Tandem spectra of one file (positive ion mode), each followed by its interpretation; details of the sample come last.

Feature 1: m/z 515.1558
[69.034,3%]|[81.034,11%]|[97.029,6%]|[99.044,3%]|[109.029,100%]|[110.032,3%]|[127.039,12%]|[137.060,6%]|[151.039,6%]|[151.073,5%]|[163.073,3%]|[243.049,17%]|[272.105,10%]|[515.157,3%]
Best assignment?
Fragments with one fitting formula: 137.060 C8H9O2+, 127.039 C6H7O3+, 109.029 C6H5O2+, 97.029 C5H5O2+, 81.034 C5H5O+. tR 3.4 min.

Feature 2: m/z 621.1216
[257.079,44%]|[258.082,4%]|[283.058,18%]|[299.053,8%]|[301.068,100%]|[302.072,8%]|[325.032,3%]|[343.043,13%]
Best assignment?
Best ion formula, uncertain: C29H26NaO14+. Another ion of the same compound would help confirm this. tR 3.5 min.
Peaks: 343.043 C15H12NaO8+ | 301.068 C14H14NaO6+ | 299.053 C14H12NaO6+ | 283.058 C14H12NaO5+ | 257.079 C13H14NaO4+

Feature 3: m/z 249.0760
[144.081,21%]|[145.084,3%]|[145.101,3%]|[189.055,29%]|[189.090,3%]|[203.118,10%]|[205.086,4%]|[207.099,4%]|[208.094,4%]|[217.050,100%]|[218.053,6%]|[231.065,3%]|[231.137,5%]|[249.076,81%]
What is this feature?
Best ion formula, uncertain: C13H13O5+. tR 3.4 min.
Peaks: 249.076 C13H13O5+ (precursor) | 217.050 C12H9O4+ loss of CH4O | 205.086 C12H13O3+ loss of CO2 | 189.055 C11H9O3+ loss of C2H4O2

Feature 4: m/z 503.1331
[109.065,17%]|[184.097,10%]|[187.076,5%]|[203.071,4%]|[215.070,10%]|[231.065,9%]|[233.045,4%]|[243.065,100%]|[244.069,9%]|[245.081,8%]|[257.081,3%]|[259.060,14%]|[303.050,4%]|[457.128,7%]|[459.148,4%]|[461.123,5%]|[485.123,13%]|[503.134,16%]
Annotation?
C28H23O9+; most likely C28H22O9 as [M+H]+. No structure assigned. tR 3.5 min.
Peaks: 503.134 C28H23O9+ (precursor) | 485.123 C28H21O8+ loss of H2O | 461.123 C26H21O8+ loss of C2H2O | 457.128 C27H21O7+ loss of CH2O2 | 259.060 C14H11O5+ | 245.081 C14H13O4+ | 243.065 C14H11O4+ | 231.065 C13H11O4+ | 215.070 C13H11O3+ | 187.076 C12H11O2+ | 109.065 C7H9O+

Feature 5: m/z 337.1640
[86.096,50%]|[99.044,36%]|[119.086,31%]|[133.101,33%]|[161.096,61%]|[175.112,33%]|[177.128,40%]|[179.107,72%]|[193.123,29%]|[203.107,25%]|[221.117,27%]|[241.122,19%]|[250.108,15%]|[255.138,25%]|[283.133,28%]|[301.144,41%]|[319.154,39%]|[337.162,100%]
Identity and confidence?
Losses from the precursor: H2O to 319.154, 2 H2O to 301.144, 3 H2O to 283.133, C6H10O5 to 175.112. Fragments with one fitting formula: 133.101 C10H13+, 119.086 C9H11+, 99.044 C5H7O2+, 86.096 C5H12N+. Often a marker: 86.096 (leucine or isoleucine immonium); isomers are possible. tR 3.3 min.

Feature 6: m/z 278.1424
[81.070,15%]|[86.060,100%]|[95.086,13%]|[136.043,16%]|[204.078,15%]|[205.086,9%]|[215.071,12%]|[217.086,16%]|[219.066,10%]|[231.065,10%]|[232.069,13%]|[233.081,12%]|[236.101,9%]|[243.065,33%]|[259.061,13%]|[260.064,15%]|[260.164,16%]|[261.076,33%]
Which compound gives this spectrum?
Fragments with one fitting formula: 95.086 C7H11+, 86.060 C4H8NO+, 81.070 C6H9+. tR 3.4 min.

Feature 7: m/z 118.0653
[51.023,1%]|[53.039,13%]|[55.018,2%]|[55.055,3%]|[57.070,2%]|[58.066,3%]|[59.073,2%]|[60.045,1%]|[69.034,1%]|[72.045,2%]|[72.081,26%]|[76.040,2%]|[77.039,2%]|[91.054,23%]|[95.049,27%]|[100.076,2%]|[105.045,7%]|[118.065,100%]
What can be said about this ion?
Best ion formula, uncertain: C8H8N+. tR 3.3 min.

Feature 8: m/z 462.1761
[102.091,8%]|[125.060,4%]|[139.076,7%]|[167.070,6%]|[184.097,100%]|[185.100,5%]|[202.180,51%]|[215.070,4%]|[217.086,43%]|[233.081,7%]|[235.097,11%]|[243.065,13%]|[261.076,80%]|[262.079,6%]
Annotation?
C23H28NO9+; most likely C23H27NO9 as [M+H]+. No structure assigned. tR 3.5 min.
Peaks: 261.076 C14H13O5+ | 243.065 C14H11O4+ | 235.097 C13H15O4+ | 233.081 C13H13O4+ | 217.086 C13H13O3+ | 184.097 C9H14NO3+ | 167.070 C9H11O3+ | 139.076 C8H11O2+ | 125.060 C7H9O2+ | 102.091 C5H12NO+

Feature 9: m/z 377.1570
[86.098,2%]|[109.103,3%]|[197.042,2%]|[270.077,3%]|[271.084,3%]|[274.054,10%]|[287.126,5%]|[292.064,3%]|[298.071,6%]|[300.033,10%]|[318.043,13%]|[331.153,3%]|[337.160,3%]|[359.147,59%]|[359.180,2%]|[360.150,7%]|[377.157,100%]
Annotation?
C18H26NaO7+; most likely C18H26O7 as [M+Na]+. No structure assigned. tR 3.4 min.
Peaks: 377.157 C18H26NaO7+ (precursor) | 359.147 C18H24NaO6+ loss of H2O | 331.153 C17H24NaO5+ loss of CH2O2 | 287.126 C15H20NaO4+ loss of C3H6O3

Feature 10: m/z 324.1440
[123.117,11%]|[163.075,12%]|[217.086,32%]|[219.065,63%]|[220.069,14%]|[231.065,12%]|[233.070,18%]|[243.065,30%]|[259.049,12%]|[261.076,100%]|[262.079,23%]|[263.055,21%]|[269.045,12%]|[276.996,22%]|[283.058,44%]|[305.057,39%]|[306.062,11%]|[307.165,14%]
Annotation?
Best ion formula, uncertain: C16H22NO6+. tR 3.5 min.
Peaks: 261.076 C14H13O5+ loss of C2H9NO | 243.065 C14H11O4+ loss of C2H11NO2 | 231.065 C13H11O4+ loss of C3H11NO2 | 219.065 C12H11O4+ | 217.086 C13H13O3+ | 163.075 C10H11O2+ | 123.117 C9H15+

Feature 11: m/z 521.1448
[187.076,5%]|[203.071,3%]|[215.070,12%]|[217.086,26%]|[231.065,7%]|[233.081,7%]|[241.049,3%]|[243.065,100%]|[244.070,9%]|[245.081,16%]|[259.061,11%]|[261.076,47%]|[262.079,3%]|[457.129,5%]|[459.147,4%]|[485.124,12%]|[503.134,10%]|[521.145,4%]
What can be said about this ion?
Best ion formula, uncertain: C28H25O10+. tR 3.5 min.
Peaks: 521.145 C28H25O10+ (precursor) | 503.134 C28H23O9+ loss of H2O | 485.124 C28H21O8+ loss of 2 H2O | 457.129 C27H21O7+ loss of CH2O2 + H2O | 261.076 C14H13O5+ | 259.061 C14H11O5+ | 245.081 C14H13O4+ | 243.065 C14H11O4+ | 233.081 C13H13O4+ | 231.065 C13H11O4+ | 217.086 C13H13O3+ | 215.070 C13H11O3+ | 187.076 C12H11O2+

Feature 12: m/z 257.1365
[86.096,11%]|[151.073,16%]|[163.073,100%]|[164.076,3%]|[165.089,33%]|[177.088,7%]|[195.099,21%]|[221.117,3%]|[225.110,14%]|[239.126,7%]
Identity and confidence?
Best ion formula, uncertain: C9H17N6O3+. tR 3.3 min.
Peaks: 239.126 C9H15N6O2+ loss of H2O | 225.110 C8H13N6O2+ loss of CH4O | 195.099 C7H11N6O+ loss of C2H6O2 | 177.088 C7H9N6+ loss of C2H8O3 | 165.089 C6H9N6+ loss of C3H8O3 | 163.073 C6H7N6+ loss of C3H10O3 | 86.096 C5H12N+
Possible structures for C9H16N6O3 [M+H]+ (probability): COCNc1nc(NCC=O)nc(NCOC)n1, p=11% | N-[4,6-bis(methoxymethylamino)-1,3,5-triazin-2-yl]acetamide, COCNc1nc(NCOC)nc(NC(C)=O)n1, p=5% | not listed, p=84%

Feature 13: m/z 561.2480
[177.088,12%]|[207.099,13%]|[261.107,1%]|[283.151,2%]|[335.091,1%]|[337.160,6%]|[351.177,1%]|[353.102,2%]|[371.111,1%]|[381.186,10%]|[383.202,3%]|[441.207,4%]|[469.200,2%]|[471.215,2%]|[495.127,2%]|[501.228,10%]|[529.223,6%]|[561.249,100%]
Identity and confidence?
Best ion formula, uncertain: C20H38N6NaO11+. Another ion of the same compound would help confirm this. tR 3.4 min.
Peaks: 561.249 C20H38N6NaO11+ (precursor) | 529.223 C19H34N6NaO10+ loss of CH4O | 501.228 C18H34N6NaO9+ loss of C2H4O2 | 381.186 C14H26N6NaO5+ | 353.102 C7H18N6NaO9+ | 335.091 C7H16N6NaO8+

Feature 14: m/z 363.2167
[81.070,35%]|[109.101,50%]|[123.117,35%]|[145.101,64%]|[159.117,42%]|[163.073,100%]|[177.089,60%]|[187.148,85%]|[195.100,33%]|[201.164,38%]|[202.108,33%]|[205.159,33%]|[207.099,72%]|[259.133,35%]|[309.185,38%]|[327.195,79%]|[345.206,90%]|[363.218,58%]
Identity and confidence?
Losses from the precursor: H2O to 345.206, 2 H2O to 327.195, 3 H2O to 309.185, C6H10O5 to 201.164. Fragments with one fitting formula: 159.117 C12H15+, 145.101 C11H13+, 123.117 C9H15+, 109.101 C8H13+, 81.070 C6H9+. tR 3.5 min.

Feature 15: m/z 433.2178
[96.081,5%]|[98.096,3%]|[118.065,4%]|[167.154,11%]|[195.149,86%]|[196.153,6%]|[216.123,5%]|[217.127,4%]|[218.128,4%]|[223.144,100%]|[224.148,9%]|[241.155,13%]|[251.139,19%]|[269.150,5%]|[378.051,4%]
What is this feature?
Best ion formula, uncertain: C22H34NaO7+. This scan alone may not settle the call. tR 3.3 min.

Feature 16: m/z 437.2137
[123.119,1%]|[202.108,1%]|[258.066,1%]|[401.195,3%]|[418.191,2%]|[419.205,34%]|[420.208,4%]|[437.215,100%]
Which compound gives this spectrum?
C21H34NaO8+; most likely C21H34O8 as [M+Na]+. No structure assigned. This scan alone may not settle the call. tR 3.4 min.
Peaks: 437.215 C21H34NaO8+ (precursor) | 419.205 C21H32NaO7+ loss of H2O

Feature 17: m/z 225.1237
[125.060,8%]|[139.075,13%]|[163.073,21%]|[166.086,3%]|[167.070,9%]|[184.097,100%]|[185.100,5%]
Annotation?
Best ion formula, uncertain: C11H17N2O3+. tR 3.4 min.
Peaks: 184.097 C9H14NO3+ loss of C2H3N | 167.070 C9H11O3+ loss of C2H6N2 | 139.075 C8H11O2+ loss of C3H6N2O | 125.060 C7H9O2+

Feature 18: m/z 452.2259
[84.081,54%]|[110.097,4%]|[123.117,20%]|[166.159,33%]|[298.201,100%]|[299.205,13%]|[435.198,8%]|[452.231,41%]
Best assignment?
Tentatively COC(=O)CCC(=O)OCCN1C(C)(C)CC(OC(=O)CCC(=O)OC)CC1(C)C (C21H35NO8, [M+Na]+). tR 3.4 min.
Peaks: 452.231 C21H35NNaO8+ (precursor) | 435.198 C21H32NaO8+ loss of NH3 | 298.201 C16H28NO4+ | 166.159 C11H20N+ | 123.117 C9H15+ | 110.097 C7H12N+ | 84.081 C5H10N+
Possible structures for C21H35NO8 [M+Na]+ (probability): COC(=O)CCC(=O)OCCN1C(C)(C)CC(OC(=O)CCC(=O)OC)CC1(C)C, p=52% | not listed, p=48%

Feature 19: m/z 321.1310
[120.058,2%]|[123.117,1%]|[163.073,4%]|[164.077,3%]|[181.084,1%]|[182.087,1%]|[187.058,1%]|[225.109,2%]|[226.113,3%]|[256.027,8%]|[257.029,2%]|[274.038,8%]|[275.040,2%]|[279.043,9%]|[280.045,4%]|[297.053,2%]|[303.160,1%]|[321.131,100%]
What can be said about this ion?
Fragments with one fitting formula: 123.117 C9H15+. tR 3.3 min.

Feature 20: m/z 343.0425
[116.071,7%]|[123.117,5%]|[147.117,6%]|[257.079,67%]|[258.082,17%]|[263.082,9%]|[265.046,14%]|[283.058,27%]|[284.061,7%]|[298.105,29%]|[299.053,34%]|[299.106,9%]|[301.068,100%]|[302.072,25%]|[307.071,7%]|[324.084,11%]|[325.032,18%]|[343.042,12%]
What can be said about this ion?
C15H12NaO8+; most likely C15H12O8 as [M+Na]+. No structure assigned. Some main peaks are unassigned, so the spectrum may be mixed. tR 3.5 min.

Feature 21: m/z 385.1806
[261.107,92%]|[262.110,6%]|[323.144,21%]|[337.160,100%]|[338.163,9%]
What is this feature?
Best ion formula, uncertain: C13H26N6NaO6+. tR 3.4 min.
Peaks: 337.160 C12H22N6NaO4+ loss of CH4O2 | 323.144 C11H20N6NaO4+ loss of C2H6O2 | 261.107 C8H15N5O5+•
Possible structures for C13H26N6O6 [M+Na]+ (probability): COCN(COC)c1nc(N(CO)CO)nc(N(COC)COC)n1, p=32% | COCN(CO)c1nc(N(CO)COC)nc(N(COC)COC)n1, p=12% | not listed, p=56%

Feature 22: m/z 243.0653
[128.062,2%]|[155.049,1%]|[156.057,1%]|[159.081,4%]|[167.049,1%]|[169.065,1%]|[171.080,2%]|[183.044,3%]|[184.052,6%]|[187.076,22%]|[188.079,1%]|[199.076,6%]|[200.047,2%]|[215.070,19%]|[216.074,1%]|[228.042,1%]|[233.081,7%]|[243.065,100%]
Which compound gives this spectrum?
C14H11O4+; most likely C14H10O4 as [M+H]+. No structure assigned. tR 3.5 min.
Peaks: 243.065 C14H11O4+ (precursor) | 215.070 C13H11O3+ loss of CO | 199.076 C13H11O2+ loss of CO2 | 187.076 C12H11O2+ loss of C2O2 | 184.052 C12H8O2+• | 183.044 C12H7O2+ loss of C2H4O2 | 171.080 C12H11O+ loss of C2O3 | 169.065 C12H9O+ loss of C2H2O3 | 167.049 C12H7O+ loss of C2H4O3 | 159.081 C11H11O+ loss of C3O3 | 155.049 C11H7O+ loss of C3H4O3

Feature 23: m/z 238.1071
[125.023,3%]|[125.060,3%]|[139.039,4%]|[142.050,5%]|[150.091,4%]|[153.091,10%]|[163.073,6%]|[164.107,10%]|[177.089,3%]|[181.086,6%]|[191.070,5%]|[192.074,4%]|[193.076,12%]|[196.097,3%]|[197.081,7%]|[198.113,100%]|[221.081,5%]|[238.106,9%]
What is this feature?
Best ion formula, uncertain: C12H16NO4+. tR 3.4 min.
Peaks: 238.106 C12H16NO4+ (precursor) | 221.081 C12H13O4+ loss of NH3 | 197.081 C10H13O4+ loss of C2H3N | 191.070 C11H11O3+ loss of CH5NO | 181.086 C10H13O3+ loss of C2H3NO | 164.107 C10H14NO+ loss of C2H2O3 | 153.091 C9H13O2+ loss of C3H3NO2 | 142.050 C6H8NO3+ loss of C6H8O

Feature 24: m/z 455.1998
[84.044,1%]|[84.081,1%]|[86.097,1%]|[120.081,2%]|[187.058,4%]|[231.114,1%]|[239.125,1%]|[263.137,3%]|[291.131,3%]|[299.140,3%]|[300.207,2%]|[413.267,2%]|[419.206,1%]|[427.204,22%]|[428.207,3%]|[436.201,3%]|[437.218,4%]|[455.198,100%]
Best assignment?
Losses from the precursor: CO to 427.204. Fragments with one fitting formula: 120.081 C8H10N+, 84.081 C5H10N+, 84.044 C4H6NO+. tR 3.4 min.

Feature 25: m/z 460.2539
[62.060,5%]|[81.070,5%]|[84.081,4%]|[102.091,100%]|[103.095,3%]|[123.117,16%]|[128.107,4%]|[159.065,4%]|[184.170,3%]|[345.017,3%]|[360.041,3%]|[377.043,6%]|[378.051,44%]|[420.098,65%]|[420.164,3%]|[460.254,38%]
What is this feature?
C22H38NO9+; most likely C22H37NO9 as [M+H]+. No structure assigned. This scan alone may not settle the call. tR 3.3 min.
Peaks: 460.254 C22H38NO9+ (precursor) | 159.065 C7H11O4+ | 128.107 C7H14NO+ | 123.117 C9H15+ | 102.091 C5H12NO+ | 84.081 C5H10N+ | 81.070 C6H9+ | 62.060 C2H8NO+
Possible structures for C22H37NO9 [M+H]+ (probability): COC(=O)CCC(=O)OCCOC(=O)CCC(=O)OCCN1C(C)(C)CC(O)CC1(C)C (in silico), p=13% | not listed, p=87%

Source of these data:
Sample origin: Alternaria
Acquired on: Q Exactive
Study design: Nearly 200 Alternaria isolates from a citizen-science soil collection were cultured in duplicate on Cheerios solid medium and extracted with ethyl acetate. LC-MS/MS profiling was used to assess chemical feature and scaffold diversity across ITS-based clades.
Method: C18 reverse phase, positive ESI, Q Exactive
Time: 3 weeks
Material: fungal culture extract
Extract: ethyl acetate
Study: Chemical and Genetic Fungal Diversity
Accession: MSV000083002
